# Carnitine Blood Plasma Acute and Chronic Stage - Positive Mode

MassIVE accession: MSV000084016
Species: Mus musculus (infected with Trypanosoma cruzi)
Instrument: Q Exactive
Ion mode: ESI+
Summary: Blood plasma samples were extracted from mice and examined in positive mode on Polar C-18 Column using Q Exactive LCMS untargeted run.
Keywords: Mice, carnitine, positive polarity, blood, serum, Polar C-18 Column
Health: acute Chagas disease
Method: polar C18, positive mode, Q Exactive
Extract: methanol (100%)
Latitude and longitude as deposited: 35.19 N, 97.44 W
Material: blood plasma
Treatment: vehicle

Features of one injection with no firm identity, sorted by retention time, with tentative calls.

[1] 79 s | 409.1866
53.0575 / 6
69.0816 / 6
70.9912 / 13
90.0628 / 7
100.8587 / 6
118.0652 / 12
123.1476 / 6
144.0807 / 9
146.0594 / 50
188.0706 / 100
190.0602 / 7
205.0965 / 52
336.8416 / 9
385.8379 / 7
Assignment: Likely Tryptophan, NC(Cc1c[nH]c2ccccc12)C(=O)O (C11H12N2O2, [2M+H]+). Class: Indoles and derivatives. This ion alone may not settle the call.
Assigned peaks: 118.0652 C8H8N+ from *c1c[nH]c2ccccc12; 144.0807 C10H10N+; 146.0594 C7H6N4+•; 188.0706 C11H10NO2+ from *C(Cc1c[nH]c2ccccc12)C(=O)O

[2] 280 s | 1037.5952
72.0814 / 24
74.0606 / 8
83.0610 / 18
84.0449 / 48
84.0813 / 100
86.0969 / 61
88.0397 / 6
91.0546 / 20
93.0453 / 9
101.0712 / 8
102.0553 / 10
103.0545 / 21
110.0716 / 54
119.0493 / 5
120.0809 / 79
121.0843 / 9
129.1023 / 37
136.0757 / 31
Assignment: Fragments with one fitting formula: 120.0809 C8H10N+, 110.0716 C5H8N3+, 103.0545 C8H7+, 102.0553 C4H8NO2+, 101.0712 C4H9N2O+, 93.0453 C5H5N2+, 91.0546 C7H7+, 88.0397 C3H6NO2+, 86.0969 C5H12N+, 84.0813 C5H10N+, 84.0449 C4H6NO+, 83.0610 C4H7N2+, 74.0606 C3H8NO+, 72.0814 C4H10N+. No confident formula. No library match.

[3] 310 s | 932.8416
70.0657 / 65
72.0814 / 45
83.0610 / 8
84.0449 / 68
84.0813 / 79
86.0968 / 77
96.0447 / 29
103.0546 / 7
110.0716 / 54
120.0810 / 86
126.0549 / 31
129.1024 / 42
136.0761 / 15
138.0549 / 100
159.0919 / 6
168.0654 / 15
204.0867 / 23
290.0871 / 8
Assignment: Fragments with one fitting formula: 159.0919 C10H11N2+, 136.0761 C8H10NO+, 120.0810 C8H10N+, 110.0716 C5H8N3+, 103.0546 C8H7+, 96.0447 C5H6NO+, 86.0968 C5H12N+, 84.0813 C5H10N+, 84.0449 C4H6NO+, 83.0610 C4H7N2+, 72.0814 C4H10N+, 70.0657 C4H8N+. No confident formula. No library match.

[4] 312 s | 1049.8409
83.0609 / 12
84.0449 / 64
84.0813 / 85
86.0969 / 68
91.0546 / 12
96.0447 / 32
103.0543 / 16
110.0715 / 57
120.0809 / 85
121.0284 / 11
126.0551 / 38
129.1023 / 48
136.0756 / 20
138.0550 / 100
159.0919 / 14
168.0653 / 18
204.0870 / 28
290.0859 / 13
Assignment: Fragments with one fitting formula: 159.0919 C10H11N2+, 120.0809 C8H10N+, 110.0715 C5H8N3+, 103.0543 C8H7+, 96.0447 C5H6NO+, 91.0546 C7H7+, 86.0969 C5H12N+, 84.0813 C5H10N+, 84.0449 C4H6NO+, 83.0609 C4H7N2+. No confident formula. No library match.

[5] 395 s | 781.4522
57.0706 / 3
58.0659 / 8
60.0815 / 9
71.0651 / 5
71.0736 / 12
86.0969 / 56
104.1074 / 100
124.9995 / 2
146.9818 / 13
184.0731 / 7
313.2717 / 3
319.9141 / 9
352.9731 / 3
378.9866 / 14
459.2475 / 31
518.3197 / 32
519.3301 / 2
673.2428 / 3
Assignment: Fragments with one fitting formula: 104.1074 C5H14NO+, 86.0969 C5H12N+, 60.0815 C3H10N+, 58.0659 C3H8N+. No confident formula. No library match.

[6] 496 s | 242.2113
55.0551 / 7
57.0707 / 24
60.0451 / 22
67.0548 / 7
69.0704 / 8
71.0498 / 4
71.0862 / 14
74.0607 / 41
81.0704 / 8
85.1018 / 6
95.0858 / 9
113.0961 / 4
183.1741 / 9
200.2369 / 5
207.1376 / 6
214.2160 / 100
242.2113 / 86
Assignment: The ion is C14H28NO2+.
Assigned peaks: 55.0551 C4H7+; 57.0707 C4H9+; 60.0451 C2H6NO+; 67.0548 C5H7+; 69.0704 C5H9+; 71.0498 C4H7O+; 71.0862 C5H11+; 74.0607 C3H8NO+; 81.0704 C6H9+; 85.1018 C6H13+; 95.0858 C7H11+; 183.1741 C12H23O+ loss of C2H5NO; 242.2113 C14H28NO2+ precursor
